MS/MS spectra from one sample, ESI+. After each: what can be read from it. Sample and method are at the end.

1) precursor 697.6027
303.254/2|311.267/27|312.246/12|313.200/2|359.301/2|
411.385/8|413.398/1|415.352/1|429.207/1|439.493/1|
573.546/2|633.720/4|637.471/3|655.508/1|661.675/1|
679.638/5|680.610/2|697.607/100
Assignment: Ion formula probably C41H81N2O6+. This ion alone may not settle the call. Retention time: 63.6 min.

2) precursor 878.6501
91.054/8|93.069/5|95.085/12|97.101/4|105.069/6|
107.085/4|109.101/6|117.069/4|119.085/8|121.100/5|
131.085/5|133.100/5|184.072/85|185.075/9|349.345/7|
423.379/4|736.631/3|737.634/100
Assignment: Ion formula probably C51H91NO8P+. What was isolated is the M+2 isotope of that ion. Retention time: 63.8 min.

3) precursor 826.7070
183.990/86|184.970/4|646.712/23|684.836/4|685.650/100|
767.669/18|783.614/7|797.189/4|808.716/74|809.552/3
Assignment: Ion formula probably C49H96NO8+. This ion alone may not settle the call. Some main peaks are unassigned, so the spectrum may be mixed. Retention time: 63.9 min.

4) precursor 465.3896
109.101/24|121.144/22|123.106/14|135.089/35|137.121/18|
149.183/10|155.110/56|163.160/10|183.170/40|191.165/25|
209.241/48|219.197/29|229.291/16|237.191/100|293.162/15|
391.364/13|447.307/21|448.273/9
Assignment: The ion is C29H53O4+. A better scan would help confirm this. Some main peaks are unassigned, so the spectrum may be mixed. Retention time: 63.9 min.

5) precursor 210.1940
96.080/8 C6H10N+|98.096/34 C6H12N+|113.107/8 C6H13N2+ loss of C6H11N|138.127/49 C9H16N+ loss of C3H8N2|148.111/9|
149.119/8|150.090/14|151.123/3|152.106/6|153.110/10|
153.138/100 C9H17N2+ loss of C3H7N|164.106/10|168.101/4|192.137/4|193.168/14 C12H21N2+ loss of NH3|
210.195/12 C12H24N3+ (precursor)
Assignment: C12H24N3+; most likely C12H23N3 as [M+H]+. No structure assigned. Retention time: 64.3 min.

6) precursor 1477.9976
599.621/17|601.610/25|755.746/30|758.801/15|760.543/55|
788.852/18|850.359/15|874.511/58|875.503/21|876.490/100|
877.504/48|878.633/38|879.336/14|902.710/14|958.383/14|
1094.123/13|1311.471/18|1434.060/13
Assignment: Ion formula probably C83H147O17P2+. This ion alone may not settle the call. Some main peaks are unassigned, so the spectrum may be mixed. Retention time: 64.4 min.

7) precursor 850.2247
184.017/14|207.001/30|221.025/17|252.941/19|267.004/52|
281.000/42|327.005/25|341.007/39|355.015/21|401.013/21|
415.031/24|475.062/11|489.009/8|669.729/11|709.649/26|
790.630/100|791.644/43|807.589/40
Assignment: Likely siloxane background ion. A better scan would help confirm this. Retention time: 64.6 min.

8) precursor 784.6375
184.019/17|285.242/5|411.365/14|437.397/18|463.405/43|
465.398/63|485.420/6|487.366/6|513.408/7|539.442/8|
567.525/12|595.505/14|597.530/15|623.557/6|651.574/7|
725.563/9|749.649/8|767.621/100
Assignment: Ion formula probably C49H86NO6+. A better scan would help confirm this. Retention time: 64.7 min.

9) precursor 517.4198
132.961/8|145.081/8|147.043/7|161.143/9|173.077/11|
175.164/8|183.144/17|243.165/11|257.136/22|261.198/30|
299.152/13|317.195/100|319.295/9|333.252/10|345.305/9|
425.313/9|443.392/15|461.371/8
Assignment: The ion is C33H57O4+. A better scan would help confirm this. Some main peaks are unassigned, so the spectrum may be mixed. Retention time: 64.8 min.

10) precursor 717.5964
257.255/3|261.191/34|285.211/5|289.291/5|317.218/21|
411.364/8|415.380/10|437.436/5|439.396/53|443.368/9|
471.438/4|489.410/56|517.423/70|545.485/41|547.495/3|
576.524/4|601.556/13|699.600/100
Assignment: The ion is C45H81O6+. A better scan would help confirm this. Retention time: 64.9 min.

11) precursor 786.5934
183.994/100|184.829/4|364.224/5|392.365/11|395.358/3|
423.432/3|465.442/3|466.363/6 C24H53NO5P+|467.478/5 C31H63O2+|518.518/3|
519.451/9 C30H64O4P+|520.449/13|521.416/10 C32H57O5+|645.711/14|727.579/4|
768.606/13|769.628/22
Assignment: Ion formula probably C44H85NO8P+. Retention time: 64.9 min.

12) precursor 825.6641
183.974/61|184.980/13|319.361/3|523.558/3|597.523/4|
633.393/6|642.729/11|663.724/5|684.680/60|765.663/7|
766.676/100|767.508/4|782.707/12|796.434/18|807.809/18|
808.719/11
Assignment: Ion formula probably C51H89N2O6+. This ion alone may not settle the call. Retention time: 65.2 min.

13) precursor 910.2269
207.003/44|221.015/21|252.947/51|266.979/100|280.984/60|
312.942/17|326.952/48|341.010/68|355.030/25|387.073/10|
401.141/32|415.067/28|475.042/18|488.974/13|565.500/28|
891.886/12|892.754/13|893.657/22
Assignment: Likely siloxane background ion. A better scan would help confirm this. Retention time: 65.3 min.

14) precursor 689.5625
439.363/8|461.359/50 C27H50NaO4+|462.360/5|467.423/16|489.390/100 C29H54NaO4+|
490.344/13|517.410/14
Assignment: Ion formula probably C41H78NaO6+. Retention time: 65.3 min.

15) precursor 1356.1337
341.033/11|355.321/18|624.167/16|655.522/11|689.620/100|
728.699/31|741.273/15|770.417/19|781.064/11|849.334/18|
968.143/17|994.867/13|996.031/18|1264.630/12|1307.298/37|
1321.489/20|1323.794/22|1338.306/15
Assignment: The ion is C82H156NaO12+. This ion alone may not settle the call. Some main peaks are unassigned, so the spectrum may be mixed. Retention time: 65.4 min.

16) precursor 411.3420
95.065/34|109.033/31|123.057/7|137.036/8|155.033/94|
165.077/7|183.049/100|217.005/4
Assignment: The ion is C25H47O4+. A better scan would help confirm this. Some main peaks are unassigned, so the spectrum may be mixed. Retention time: 65.4 min.

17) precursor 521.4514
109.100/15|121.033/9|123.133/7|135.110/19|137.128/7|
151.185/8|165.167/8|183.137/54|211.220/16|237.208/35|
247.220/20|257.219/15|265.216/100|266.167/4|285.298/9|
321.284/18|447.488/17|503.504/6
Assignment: Ion formula probably C33H61O4+. Retention time: 65.5 min.

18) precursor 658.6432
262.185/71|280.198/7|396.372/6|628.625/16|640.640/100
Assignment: The ion is C44H84NO2+. A better scan would help confirm this. Retention time: 65.5 min.

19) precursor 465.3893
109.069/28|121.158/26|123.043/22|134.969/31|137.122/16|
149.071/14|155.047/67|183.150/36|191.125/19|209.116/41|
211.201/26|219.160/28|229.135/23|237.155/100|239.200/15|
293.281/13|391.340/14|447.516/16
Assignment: The ion is C29H53O4+. A better scan would help confirm this. Some main peaks are unassigned, so the spectrum may be mixed. Retention time: 65.6 min.

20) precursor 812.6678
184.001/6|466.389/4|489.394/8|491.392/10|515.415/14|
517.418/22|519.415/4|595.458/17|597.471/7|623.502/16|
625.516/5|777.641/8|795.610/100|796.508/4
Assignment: Ion formula probably C51H90NO6+. Some main peaks are unassigned, so the spectrum may be mixed. Retention time: 65.7 min.

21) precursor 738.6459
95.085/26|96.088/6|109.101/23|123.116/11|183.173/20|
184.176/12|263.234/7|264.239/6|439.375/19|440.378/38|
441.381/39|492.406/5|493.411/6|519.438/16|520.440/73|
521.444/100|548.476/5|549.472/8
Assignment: Small ions: 123.116 C9H15+, 109.101 C8H13+, 95.085 C7H11+. Retention time: 65.7 min.

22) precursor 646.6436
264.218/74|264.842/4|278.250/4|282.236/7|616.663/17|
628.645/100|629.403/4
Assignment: The ion is C43H84NO2+. A better scan would help confirm this. Retention time: 65.9 min.

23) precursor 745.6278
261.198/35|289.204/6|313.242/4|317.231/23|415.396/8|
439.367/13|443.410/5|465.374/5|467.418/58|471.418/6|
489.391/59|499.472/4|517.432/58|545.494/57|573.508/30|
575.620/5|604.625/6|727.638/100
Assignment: The ion is C47H85O6+. A better scan would help confirm this. Some main peaks are unassigned, so the spectrum may be mixed. Retention time: 66.3 min.

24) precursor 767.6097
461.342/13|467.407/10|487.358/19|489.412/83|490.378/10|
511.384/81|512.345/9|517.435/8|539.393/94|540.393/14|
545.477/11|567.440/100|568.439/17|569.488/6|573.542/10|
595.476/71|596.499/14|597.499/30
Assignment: The ion is C47H84NaO6+. This ion alone may not settle the call. Retention time: 66.3 min.

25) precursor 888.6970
257.144/7|311.173/9|541.456/10 C36H61O3+|543.423/100 C34H57NO4+•|567.442/22 C40H57NO+•|
569.441/65 C36H59NO4+•|589.414/10|591.477/10|593.504/6 C44H65+|601.544/8|
615.507/10|619.512/6|621.526/8|623.489/6|671.484/24|
830.683/7|853.740/9|871.676/82 C57H91O6+ loss of NH3
Assignment: The ion is C57H94NO6+. Class: Glycerolipids. A better scan would help confirm this. Retention time: 66.3 min.

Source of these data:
Organism or sample type: Mus musculus
Material: lung
Method: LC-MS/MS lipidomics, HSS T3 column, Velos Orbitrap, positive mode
Strain: C57BL/6J
Title: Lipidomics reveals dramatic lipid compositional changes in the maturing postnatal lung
